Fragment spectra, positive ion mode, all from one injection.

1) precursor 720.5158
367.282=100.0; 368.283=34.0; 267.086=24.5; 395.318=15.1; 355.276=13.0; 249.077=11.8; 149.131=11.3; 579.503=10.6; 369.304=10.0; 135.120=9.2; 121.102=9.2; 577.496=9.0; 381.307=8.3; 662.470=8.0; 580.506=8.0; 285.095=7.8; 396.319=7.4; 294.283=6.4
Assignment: Fragments with one fitting formula: 121.102 C9H13+. RT = 9.1 min

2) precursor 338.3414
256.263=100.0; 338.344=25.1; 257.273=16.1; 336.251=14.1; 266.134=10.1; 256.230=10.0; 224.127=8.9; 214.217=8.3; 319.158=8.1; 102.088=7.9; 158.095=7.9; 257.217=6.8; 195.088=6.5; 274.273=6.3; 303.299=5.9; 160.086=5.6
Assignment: [M+H]+ of C22H43NO; probably N-cyclohexylhexadecanamide, CCCCCCCCCCCCCCCC(=O)NC1CCCCC1 or a near isomer. Class: Fatty Acyls. This scan alone may not settle the call. Confidence 0.70. RT = 9.1 min.
Fragment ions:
  214.217 C13H28NO+
  256.263 C16H34NO+
  338.344 C22H44NO+ (precursor)
Possible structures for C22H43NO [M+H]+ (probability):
  N-cyclohexylhexadecanamide, CCCCCCCCCCCCCCCC(=O)NC1CCCCC1 0.70
  none of these 0.30

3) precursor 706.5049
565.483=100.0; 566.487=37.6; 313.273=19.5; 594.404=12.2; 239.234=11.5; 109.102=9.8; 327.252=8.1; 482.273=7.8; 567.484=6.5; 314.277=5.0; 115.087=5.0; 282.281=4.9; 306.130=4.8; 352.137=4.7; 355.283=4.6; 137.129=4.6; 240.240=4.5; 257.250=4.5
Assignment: Tentatively CCCCCCCCCCCCCCCC(=O)NCCOP(=O)(O)OCC(COC(=O)CCCCC)OC(=O)CCCCCCCCC or a related isomer (C37H72NO9P, [M+H]+). Confidence 0.52. RT = 9.2 min.
Fragment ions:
  109.102 C8H13+
  306.130 C9H25NO8P+
  313.273 C19H37O3+
  327.252 C19H35O4+
  355.283 C21H39O4+
  565.483 C35H65O5+

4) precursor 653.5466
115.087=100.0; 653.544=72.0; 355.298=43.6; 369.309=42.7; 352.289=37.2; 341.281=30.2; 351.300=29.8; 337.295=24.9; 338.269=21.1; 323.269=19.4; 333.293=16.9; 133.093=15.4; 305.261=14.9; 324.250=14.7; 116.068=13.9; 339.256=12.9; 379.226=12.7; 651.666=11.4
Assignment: Fragments with one fitting formula: 115.087 C5H11N2O+. RT = 9.3 min

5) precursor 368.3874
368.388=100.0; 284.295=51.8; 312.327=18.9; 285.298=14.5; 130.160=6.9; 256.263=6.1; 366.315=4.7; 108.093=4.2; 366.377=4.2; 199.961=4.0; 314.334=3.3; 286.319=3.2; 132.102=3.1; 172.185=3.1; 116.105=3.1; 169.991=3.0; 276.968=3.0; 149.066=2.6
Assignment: Ion C24H50NO+, likely [M+H]+ of C24H49NO; structure open. Class: Fatty Acyls. This scan alone may not settle the call. Confidence 0.92. RT = 9.3 min.
Fragment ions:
  130.160 C8H20N+
  256.263 C16H34NO+
  284.295 C18H38NO+
  312.327 C20H42NO+
  368.388 C24H50NO+ (precursor)
Possible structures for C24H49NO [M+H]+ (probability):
  N,N-dibutylhexadecanamide, CCCCCCCCCCCCCCCC(=O)N(CCCC)CCCC 0.26
  CCCCCCCCCCCCCCCC(=O)N(CC(C)C)CC(C)C (in silico) 0.09
  none of these 0.65

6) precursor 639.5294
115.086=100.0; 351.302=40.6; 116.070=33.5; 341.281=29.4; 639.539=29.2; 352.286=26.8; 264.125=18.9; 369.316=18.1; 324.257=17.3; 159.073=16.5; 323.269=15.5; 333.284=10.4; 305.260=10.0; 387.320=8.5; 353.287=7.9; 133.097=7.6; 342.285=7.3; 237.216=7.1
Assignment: Fragments with one fitting formula: 116.070 C5H10NO2+, 115.086 C5H11N2O+. RT = 9.5 min

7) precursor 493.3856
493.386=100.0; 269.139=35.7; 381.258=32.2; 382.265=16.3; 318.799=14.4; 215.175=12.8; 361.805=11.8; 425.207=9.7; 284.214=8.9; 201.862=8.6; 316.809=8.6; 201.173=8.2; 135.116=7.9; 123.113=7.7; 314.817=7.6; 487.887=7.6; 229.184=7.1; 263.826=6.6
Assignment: Ion formula probably C28H54NaO5+. This scan alone may not settle the call. RT = 9.6 min

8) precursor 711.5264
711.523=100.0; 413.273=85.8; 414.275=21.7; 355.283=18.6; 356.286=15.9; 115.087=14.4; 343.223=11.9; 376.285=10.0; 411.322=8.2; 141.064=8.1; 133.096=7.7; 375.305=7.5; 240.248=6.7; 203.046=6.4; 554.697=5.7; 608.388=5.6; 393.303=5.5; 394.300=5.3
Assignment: Fragments with one fitting formula: 133.096 C5H13N2O2+, 115.087 C5H11N2O+. RT = 9.6 min

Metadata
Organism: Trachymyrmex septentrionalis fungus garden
MS platform: maXis
Method: C18 UHPLC, maXis Q-TOF ESI
Material: fungus garden
Extract: DCM:MeOH 2:1
Title: 20180213 NSF FGA metadata MassIVE
